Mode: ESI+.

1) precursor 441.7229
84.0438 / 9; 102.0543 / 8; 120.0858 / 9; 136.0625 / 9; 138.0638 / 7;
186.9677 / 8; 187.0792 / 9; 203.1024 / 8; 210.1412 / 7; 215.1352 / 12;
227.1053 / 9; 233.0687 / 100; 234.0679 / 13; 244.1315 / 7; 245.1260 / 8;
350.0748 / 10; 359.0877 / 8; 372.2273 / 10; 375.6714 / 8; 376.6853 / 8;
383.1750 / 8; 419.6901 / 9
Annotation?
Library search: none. No confident formula. By mass alone: 102.0543 C4H8NO2+. It comes off at 165 s.

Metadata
Species: Pseudomonas aeruginosa
MS platform: maXis
Treatment: bicarbonate
Strain: PACF08
Data set: Bicarbonate and Pseudomonas 3D
